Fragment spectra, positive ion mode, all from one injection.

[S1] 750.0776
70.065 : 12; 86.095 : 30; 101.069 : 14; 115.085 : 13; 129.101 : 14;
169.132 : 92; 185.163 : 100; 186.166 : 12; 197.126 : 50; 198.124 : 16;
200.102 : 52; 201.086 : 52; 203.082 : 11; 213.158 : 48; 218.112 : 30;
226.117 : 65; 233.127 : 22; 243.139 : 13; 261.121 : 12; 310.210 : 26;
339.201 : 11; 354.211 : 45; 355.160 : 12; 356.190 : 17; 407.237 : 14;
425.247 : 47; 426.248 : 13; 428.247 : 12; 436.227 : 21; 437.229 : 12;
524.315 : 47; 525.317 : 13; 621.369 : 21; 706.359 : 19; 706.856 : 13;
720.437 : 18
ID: Small ions: 115.085 C5H11N2O+, 101.069 C4H9N2O+, 86.095 C5H12N+, 70.065 C4H8N+. Possible markers: 86.095 (leucine or isoleucine immonium). Formula: undetermined. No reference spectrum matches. It comes off at 3.5 min.

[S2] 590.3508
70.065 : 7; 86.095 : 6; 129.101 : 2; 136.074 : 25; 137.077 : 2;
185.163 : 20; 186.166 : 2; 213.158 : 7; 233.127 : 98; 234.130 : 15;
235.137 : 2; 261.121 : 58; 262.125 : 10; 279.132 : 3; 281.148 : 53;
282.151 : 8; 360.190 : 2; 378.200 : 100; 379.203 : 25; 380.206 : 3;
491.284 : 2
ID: Fragment formulas: 378.200 C19H28N3O5+, 233.127 C13H17N2O2+. Likely formula C30H47N5O7 ([M+H]+, ion C30H48N5O7+). It comes off at 3.5 min.

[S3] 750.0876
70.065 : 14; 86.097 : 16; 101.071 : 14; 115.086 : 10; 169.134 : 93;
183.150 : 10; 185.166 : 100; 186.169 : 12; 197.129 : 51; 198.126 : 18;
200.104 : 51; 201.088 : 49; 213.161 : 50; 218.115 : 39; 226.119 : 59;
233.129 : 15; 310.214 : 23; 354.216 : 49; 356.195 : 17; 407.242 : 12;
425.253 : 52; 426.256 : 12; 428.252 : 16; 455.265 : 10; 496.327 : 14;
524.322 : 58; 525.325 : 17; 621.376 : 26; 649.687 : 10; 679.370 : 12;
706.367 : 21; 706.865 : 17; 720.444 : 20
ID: Small ions: 115.086 C5H11N2O+, 101.071 C4H9N2O+, 86.097 C5H12N+, 70.065 C4H8N+. Possible markers: 86.097 (leucine or isoleucine immonium). Formula: undetermined. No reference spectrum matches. It comes off at 3.5 min.

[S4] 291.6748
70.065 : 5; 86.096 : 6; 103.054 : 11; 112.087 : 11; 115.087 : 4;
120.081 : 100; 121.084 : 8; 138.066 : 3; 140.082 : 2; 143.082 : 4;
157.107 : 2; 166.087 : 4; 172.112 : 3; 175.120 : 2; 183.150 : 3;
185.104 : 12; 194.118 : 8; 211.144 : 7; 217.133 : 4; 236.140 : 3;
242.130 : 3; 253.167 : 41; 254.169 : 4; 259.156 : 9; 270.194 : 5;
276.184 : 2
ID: Small ions: 86.096 C5H12N+, 70.065 C4H8N+. Formula: undetermined. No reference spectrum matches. It comes off at 3.6 min.

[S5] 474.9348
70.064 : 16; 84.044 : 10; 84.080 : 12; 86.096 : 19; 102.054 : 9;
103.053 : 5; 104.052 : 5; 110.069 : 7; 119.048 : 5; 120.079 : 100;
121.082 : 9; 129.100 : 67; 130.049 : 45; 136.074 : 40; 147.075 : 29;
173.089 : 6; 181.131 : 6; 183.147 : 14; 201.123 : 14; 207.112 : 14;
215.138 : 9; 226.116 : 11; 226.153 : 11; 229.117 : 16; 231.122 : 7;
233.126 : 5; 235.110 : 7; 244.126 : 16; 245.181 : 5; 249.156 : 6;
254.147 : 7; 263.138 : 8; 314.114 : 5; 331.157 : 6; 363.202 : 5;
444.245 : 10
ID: Small ions: 102.054 C4H8NO2+, 86.096 C5H12N+, 84.080 C5H10N+, 70.064 C4H8N+. Possible markers: 86.096 (leucine or isoleucine immonium), 70.064 (proline immonium). Formula: undetermined. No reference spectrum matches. It comes off at 3.5 min.

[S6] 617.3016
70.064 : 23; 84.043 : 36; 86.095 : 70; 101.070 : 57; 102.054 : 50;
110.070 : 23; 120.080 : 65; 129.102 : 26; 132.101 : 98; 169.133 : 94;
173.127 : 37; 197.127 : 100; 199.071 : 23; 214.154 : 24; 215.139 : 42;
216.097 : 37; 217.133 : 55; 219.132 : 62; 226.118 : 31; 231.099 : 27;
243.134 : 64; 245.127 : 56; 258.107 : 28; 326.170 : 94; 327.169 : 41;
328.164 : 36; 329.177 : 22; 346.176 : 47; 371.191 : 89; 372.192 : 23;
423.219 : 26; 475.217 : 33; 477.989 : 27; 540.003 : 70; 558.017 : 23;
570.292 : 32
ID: Small ions: 102.054 C4H8NO2+, 101.070 C4H9N2O+, 86.095 C5H12N+, 70.064 C4H8N+. Possible markers: 86.095 (leucine or isoleucine immonium), 70.064 (proline immonium). Formula: undetermined. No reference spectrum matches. It comes off at 3.5 min.

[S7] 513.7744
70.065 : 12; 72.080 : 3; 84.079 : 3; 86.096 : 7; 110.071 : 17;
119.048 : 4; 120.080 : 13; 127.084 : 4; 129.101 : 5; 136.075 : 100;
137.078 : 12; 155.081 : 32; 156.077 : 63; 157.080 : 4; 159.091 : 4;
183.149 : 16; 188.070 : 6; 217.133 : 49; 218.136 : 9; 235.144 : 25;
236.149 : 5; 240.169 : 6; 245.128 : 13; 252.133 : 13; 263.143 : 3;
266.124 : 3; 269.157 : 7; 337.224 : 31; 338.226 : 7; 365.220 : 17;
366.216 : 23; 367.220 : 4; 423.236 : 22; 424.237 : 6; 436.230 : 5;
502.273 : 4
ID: Small ions: 86.096 C5H12N+, 70.065 C4H8N+. Formula: undetermined. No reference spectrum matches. It comes off at 3.5 min.

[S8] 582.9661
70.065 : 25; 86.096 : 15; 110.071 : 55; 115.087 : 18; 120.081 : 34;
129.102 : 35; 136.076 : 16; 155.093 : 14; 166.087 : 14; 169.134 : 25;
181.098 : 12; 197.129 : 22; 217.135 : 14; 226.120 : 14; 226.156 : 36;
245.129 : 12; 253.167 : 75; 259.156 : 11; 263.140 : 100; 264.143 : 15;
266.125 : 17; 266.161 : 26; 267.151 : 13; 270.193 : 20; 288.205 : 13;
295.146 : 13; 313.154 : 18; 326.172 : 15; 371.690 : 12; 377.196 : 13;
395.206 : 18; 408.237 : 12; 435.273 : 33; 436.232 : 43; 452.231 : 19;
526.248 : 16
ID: Small ions: 169.134 C9H17N2O+, 115.087 C5H11N2O+, 86.096 C5H12N+, 70.065 C4H8N+. Possible markers: 70.065 (proline immonium). Formula: undetermined. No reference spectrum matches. It comes off at 3.6 min.

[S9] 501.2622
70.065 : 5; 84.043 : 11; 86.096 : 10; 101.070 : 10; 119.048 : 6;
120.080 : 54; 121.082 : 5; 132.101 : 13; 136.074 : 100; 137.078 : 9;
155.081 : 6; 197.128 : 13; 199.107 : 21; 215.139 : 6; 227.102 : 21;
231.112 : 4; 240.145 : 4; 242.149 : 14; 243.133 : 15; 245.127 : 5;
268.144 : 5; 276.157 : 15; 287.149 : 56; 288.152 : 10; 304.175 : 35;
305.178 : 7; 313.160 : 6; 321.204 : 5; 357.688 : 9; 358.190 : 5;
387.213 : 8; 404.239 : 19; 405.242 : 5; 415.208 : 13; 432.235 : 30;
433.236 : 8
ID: Small ions: 101.070 C4H9N2O+, 86.096 C5H12N+. Formula: undetermined. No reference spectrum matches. It comes off at 3.5 min.

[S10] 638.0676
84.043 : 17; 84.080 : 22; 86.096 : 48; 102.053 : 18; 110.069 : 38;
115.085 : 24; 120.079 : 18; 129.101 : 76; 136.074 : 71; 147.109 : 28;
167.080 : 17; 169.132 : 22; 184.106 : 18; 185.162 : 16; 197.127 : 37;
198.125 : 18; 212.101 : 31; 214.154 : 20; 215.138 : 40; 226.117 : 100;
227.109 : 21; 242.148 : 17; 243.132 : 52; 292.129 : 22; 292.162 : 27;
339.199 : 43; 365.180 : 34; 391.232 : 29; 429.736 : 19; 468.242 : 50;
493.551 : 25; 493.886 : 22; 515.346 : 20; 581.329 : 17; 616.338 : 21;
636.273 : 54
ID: Small ions: 115.085 C5H11N2O+, 102.053 C4H8NO2+, 86.096 C5H12N+, 84.080 C5H10N+. Possible markers: 86.096 (leucine or isoleucine immonium), 84.080 (lysine or pipecolate immonium). Formula: undetermined. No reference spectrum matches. It comes off at 3.5 min.

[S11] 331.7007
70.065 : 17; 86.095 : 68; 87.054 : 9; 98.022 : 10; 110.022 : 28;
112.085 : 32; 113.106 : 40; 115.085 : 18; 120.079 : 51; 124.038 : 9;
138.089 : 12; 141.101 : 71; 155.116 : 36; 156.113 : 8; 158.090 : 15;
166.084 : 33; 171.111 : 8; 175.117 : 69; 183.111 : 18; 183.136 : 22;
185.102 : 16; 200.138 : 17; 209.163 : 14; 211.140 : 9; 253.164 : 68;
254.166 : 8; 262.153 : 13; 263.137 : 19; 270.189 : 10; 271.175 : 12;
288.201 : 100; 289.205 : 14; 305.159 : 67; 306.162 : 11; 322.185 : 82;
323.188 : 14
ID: Small ions: 115.085 C5H11N2O+, 113.106 C6H13N2+, 87.054 C3H7N2O+, 86.095 C5H12N+, 70.065 C4H8N+. Possible markers: 86.095 (leucine or isoleucine immonium), 70.065 (proline immonium). Formula: undetermined. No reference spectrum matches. It comes off at 3.5 min.

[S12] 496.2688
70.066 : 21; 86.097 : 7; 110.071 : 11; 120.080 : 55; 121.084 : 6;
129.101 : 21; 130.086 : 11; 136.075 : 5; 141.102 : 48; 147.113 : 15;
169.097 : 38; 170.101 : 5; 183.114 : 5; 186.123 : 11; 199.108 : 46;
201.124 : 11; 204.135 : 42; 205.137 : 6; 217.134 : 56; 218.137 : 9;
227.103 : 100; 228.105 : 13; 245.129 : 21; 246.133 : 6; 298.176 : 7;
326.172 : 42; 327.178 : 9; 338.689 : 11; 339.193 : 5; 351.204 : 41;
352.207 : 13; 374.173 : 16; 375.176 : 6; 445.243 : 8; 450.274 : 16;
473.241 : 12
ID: [M+H-H2O]+ of C26H43NO7S; a weak lead is CC(CCC(=O)NCCS(=O)(=O)O)C1CCC2C3C(O)CC4CC(O)CCC4(C)C3CC(=O)C12C or something close to it. A better scan would help confirm this. It comes off at 3.6 min.

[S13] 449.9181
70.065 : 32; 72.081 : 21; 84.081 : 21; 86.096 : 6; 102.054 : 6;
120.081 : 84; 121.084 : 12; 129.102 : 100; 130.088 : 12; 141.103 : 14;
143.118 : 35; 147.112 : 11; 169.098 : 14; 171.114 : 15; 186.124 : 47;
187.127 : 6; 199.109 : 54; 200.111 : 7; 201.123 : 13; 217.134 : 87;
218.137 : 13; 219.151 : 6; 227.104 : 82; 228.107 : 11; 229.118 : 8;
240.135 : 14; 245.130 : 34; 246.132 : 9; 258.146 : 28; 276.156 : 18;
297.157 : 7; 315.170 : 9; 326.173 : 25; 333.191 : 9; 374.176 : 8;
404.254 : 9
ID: Small ions: 143.118 C7H15N2O+, 102.054 C4H8NO2+, 86.096 C5H12N+, 84.081 C5H10N+, 72.081 C4H10N+, 70.065 C4H8N+. Possible markers: 84.081 (lysine or pipecolate immonium), 70.065 (proline immonium). Formula: undetermined. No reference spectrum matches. It comes off at 3.5 min.

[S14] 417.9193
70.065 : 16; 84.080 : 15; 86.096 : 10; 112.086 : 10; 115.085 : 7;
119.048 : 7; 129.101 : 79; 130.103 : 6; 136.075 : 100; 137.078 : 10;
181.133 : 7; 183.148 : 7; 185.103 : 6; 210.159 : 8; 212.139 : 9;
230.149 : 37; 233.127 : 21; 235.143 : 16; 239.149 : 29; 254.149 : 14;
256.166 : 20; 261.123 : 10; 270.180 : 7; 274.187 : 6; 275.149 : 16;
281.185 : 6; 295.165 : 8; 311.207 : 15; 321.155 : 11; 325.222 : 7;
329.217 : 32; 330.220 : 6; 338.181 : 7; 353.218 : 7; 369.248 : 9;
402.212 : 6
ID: Small ions: 115.085 C5H11N2O+, 86.096 C5H12N+, 84.080 C5H10N+, 70.065 C4H8N+. Possible markers: 70.065 (proline immonium). Formula: undetermined. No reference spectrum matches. It comes off at 3.5 min.

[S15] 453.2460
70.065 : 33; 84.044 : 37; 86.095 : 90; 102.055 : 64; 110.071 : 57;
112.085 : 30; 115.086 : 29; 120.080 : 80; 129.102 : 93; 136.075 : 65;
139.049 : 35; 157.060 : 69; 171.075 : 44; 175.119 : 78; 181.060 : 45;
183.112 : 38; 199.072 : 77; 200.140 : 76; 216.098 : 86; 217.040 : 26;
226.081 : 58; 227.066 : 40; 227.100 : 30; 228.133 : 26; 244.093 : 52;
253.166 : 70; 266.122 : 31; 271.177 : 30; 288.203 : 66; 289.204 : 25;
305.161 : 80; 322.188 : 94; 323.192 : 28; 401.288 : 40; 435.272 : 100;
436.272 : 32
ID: Small ions: 115.086 C5H11N2O+, 102.055 C4H8NO2+, 86.095 C5H12N+, 84.044 C4H6NO+, 70.065 C4H8N+. Possible markers: 86.095 (leucine or isoleucine immonium), 84.044 (glutamate or glutamine fragment), 70.065 (proline immonium). Formula: undetermined. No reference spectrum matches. It comes off at 3.5 min.

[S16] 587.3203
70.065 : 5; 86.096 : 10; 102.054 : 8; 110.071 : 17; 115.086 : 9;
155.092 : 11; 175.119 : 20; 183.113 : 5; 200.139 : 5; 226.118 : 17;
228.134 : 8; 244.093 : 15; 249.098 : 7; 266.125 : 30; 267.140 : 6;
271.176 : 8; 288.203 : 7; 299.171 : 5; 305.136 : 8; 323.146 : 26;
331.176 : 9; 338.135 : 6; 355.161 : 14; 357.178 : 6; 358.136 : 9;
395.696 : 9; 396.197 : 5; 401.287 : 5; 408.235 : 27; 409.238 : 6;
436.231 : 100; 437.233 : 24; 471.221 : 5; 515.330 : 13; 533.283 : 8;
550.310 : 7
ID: Small ions: 115.086 C5H11N2O+, 102.054 C4H8NO2+, 86.096 C5H12N+, 70.065 C4H8N+. Formula: undetermined. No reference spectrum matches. It comes off at 3.5 min.

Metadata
Sample origin: Mus musculus
Mass spectrometer: impact
Method: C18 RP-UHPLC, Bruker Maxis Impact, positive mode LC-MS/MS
Keywords: GNPS, Metabolomics, mus musculus
Accession: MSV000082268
